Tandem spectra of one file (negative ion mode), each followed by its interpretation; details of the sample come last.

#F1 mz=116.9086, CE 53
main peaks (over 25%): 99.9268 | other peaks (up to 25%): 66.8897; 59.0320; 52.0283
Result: Likely inorganic or metal-containing ion. The spectrum may be mixed. RT = 0.2 min

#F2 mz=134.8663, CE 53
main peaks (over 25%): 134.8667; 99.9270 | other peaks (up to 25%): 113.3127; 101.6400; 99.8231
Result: Likely inorganic or metal-containing ion. A better scan would help confirm this. The spectrum may be mixed. RT = 0.2 min

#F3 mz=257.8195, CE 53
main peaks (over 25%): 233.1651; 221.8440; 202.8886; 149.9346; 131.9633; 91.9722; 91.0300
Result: Likely inorganic or metal-containing ion. RT = 0.3 min

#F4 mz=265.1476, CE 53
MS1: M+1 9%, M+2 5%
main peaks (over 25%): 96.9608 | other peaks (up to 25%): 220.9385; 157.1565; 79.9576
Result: Ion C12H25O4S-, likely [M-H]- of C12H26O4S; structure open. RT = 0.3 min.
Chance of each structure for C12H26O4S [M-H]-: Dodecyl sulfate, CCCCCCCCCCCCOS(=O)(=O)O (30%); 7-methylundecyl hydrogen sulfate, CCCCC(C)CCCCCCOS(=O)(=O)O (6%); 2-butyloctyl hydrogen sulfate, CCCCCCC(CCCC)COS(=O)(=O)O (5%); 10-methylundecyl hydrogen sulfate, CC(C)CCCCCCCCCOS(=O)(=O)O (4%); none of these (55%)
Peaks: 96.9608 HO4S-

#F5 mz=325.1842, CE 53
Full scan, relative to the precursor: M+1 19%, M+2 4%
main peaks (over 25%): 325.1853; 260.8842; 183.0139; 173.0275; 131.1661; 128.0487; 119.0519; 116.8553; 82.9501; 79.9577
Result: Tentative composition C18H29O3S-. A better scan would help confirm this. RT = 0.4 min

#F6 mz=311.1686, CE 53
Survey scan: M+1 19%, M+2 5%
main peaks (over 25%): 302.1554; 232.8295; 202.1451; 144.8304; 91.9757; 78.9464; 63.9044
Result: Tentative composition C17H27O3S-. A better scan would help confirm this. Much of the strong signal is not assigned to this ion. RT = 0.4 min

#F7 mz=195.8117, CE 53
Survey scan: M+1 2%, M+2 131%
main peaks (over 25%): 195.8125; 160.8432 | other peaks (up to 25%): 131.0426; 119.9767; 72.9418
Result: Likely inorganic or metal-containing ion. RT = 0.6 min

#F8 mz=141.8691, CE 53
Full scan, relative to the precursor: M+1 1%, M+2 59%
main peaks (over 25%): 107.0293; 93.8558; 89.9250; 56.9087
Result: Likely inorganic or metal-containing ion. RT = 0.6 min

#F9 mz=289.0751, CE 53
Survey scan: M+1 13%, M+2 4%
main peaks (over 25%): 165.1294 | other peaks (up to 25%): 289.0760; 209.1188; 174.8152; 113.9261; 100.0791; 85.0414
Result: Tentative composition C12H17O6S-. A better scan would help confirm this. RT = 0.7 min.
Peaks: 165.1294 C11H17O-; 209.1188 C12H17O3- (SO3 lost); 289.0760 precursor

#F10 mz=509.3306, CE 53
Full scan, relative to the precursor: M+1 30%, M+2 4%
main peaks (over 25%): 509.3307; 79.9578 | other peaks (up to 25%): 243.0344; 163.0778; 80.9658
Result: Ion C29H49O5S-, likely [M-H]- of C29H50O5S; structure open. Class: Prenol lipids. RT = 0.7 min.
Chance of each structure for C29H50O5S [M-H]-: Cc1c(C)c2c(c(C)c1OS(=O)(=O)O)CCC(C)(CCCC(C)CCCC(C)CCCC(C)C)O2 (in silico) (21%); none of these (79%)
Peaks: 80.9658 HO3S-; 163.0778 C10H11O2-; 509.3307 precursor

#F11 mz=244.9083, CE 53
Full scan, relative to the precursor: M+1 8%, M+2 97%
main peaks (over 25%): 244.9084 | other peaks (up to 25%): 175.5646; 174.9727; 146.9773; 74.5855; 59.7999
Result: Likely inorganic or metal-containing ion. A better scan would help confirm this. RT = 0.7 min

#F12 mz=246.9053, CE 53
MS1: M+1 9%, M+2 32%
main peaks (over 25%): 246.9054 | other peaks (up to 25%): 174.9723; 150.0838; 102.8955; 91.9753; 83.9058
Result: Likely inorganic or metal-containing ion. RT = 0.7 min

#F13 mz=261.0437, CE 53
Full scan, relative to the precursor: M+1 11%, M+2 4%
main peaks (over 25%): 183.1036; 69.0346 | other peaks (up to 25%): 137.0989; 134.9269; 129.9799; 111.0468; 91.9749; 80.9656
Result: Tentative composition C10H13O6S-. A better scan would help confirm this. Much of the strong signal is not assigned to this ion. RT = 0.7 min

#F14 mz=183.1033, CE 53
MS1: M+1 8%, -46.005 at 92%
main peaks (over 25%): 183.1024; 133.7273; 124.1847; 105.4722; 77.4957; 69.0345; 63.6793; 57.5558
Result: Tentative composition C10H15O3-. A better scan would help confirm this. Much of the strong signal is not assigned to this ion. RT = 0.8 min

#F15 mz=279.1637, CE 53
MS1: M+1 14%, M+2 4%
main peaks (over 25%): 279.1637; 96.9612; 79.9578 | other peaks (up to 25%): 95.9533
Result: Probably not a sample metabolite as such: calcium adduct ion, CaC15H27O2-. RT = 0.8 min

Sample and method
Organism or sample type: Rattus norvegicus
Instrument: Thermo Q Exactive Orbitrap
Sample metadata: health: chronic social isolation (depression model); treatment: vehicle (saline); time: 3 weeks treatment; material: serum; group: Chronic social isolation; chromatography: HILIC; SeQuant ZIC-HILIC (150 x 2.1mm,5um)
Title: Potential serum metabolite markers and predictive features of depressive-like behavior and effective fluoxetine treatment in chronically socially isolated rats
